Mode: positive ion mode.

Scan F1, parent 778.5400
595.4706[100%]
719.4630[58%] = C39H69NaO8P+ (C3H9N lost)
146.9821[49%] = C2H5NaO4P+
778.5364[33%] = C42H78NNaO8P+ precursor
573.4881[28%] = C37H65O4+
184.0738[2%]
596.4797[2%]
463.2222[2%]
720.4728[1%]
465.2381[1%]
ID: Ion formula probably C42H78NNaO8P+. Likely class: Glycerophospholipids. Confidence 0.51. It comes off at 1059 s.

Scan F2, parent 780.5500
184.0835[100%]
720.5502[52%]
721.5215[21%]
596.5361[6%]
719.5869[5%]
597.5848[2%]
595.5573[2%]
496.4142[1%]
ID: Ion formula probably C44H79NO8P+. Some main peaks are unassigned, so the spectrum may be mixed. It comes off at 1062 s.

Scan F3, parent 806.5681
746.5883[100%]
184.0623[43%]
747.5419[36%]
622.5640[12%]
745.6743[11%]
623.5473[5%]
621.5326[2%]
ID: Ion formula probably C46H81NO8P+. It comes off at 1064 s.

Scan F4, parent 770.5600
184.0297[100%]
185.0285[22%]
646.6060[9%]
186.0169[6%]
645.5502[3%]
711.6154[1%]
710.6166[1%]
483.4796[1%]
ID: Ion formula probably C43H79NO8P+. The selected precursor is its M+2 isotope peak. It comes off at 1071 s.

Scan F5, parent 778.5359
595.4705[100%]
146.9820[58%] = C2H5NaO4P+
573.4880[27%] = C37H65O4+
719.4631[20%] = C39H69NaO8P+ (C3H9N lost)
184.0736[11%]
778.5358[6%] = C42H78NNaO8P+ precursor
463.2225[5%] = C23H37NaO6P+
313.2742[4%]
441.2385[2%]
185.0773[1%]
500.3127[1%]
163.1482[1%]
478.3297[1%]
ID: Ion formula probably C42H78NNaO8P+. Likely class: Glycerophospholipids. Confidence 0.51. It comes off at 1084 s.

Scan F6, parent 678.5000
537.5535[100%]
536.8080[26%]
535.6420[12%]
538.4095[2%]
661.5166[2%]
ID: Likely inorganic or metal-containing ion. Confidence 0.80. It comes off at 1091 s.

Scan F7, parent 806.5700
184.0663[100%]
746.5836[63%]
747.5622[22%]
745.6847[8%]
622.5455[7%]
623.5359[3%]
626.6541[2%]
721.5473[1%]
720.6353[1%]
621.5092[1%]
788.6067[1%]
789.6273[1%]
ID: Ion formula probably C46H81NO8P+. It comes off at 1094 s.

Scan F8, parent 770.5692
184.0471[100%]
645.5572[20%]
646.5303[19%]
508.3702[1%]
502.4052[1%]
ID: Ion formula probably C43H81NO8P+. A better scan would help confirm this. Some main peaks are unassigned, so the spectrum may be mixed. It comes off at 1097 s.

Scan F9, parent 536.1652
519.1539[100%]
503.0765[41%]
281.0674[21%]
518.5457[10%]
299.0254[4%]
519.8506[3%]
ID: Likely siloxane background ion. A better scan would help confirm this. Confidence 0.93. It comes off at 1125 s.

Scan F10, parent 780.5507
146.9817[100%] = C2H5NaO4P+
597.4847[75%]
575.5035[47%]
721.4772[12%] = C39H71NaO8P+ (C3H9N lost)
184.0732[8%]
465.2381[7%] = C23H39NaO6P+
109.1013[2%]
263.2380[2%]
780.5441[2%] = C42H80NNaO8P+ precursor
502.3297[2%]
443.2520[2%]
441.2385[2%]
95.0851[2%]
127.8992[1%]
586.3764[1%]
436.3885[1%]
415.1507[1%]
141.9416[1%]
640.9241[1%]
608.9420[1%]
276.0796[1%]
727.7781[1%]
118.1036[1%]
136.9566[1%]
194.2131[1%]
ID: C42H80NNaO8P+; most likely C42H80NO8P as [M+Na]+. No structure assigned. Confidence 0.83. It comes off at 1153 s.

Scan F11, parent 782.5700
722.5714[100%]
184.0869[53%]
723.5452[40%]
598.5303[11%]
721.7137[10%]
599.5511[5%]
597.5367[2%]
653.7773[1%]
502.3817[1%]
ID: Ion formula probably C44H81NO8P+. A better scan would help confirm this. It comes off at 1157 s.

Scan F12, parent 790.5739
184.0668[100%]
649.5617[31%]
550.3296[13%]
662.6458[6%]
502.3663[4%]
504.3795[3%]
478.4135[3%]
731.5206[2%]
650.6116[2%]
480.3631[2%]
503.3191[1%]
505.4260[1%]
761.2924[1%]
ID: Ion formula probably C46H81NO7P+. Some main peaks are unassigned, so the spectrum may be mixed. It comes off at 1161 s.

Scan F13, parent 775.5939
146.9818[100%]
592.5289[79%] = C37H70NO4+
570.5473[55%] = C35H72NO4+
716.5217[23%] = C39H75NO8P+ (C3H9N lost)
775.5950[8%] = C42H84N2O8P+ precursor
474.2971[6%] = C24H45NO6P+
184.0735[4%]
272.2967[3%]
427.2220[2%]
511.3891[2%]
225.2213[2%]
591.5231[2%]
464.3131[2%]
95.0852[2%]
569.5421[1%]
ID: Ion formula probably C42H84N2O8P+. A better scan would help confirm this. Confidence 0.71. It comes off at 1169 s.

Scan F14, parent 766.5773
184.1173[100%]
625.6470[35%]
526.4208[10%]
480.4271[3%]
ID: Ion formula probably C44H81NO7P+. A better scan would help confirm this. Some main peaks are unassigned, so the spectrum may be mixed. It comes off at 1184 s.

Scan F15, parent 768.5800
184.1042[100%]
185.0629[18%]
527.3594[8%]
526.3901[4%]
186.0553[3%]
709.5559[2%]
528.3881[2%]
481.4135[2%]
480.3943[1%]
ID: Ion formula probably C44H81NO7P+. The selected precursor is its M+2 isotope peak. It comes off at 1186 s.

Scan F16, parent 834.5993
775.5994[100%] = C47H84O6P+ (CHNO2 lost)
184.0894[69%]
774.6721[47%]
651.6175[9%]
650.6388[7%]
773.8008[6%]
649.5927[2%]
522.3551[1%]
552.3630[1%]
817.7334[1%]
ID: Ion formula probably C48H85NO8P+. Confidence 0.61. It comes off at 1195 s.

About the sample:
MS platform: LTQ Velos ETD
Run type: pooled QC
Method: LC-MS/MS lipidomics, positive mode
Title: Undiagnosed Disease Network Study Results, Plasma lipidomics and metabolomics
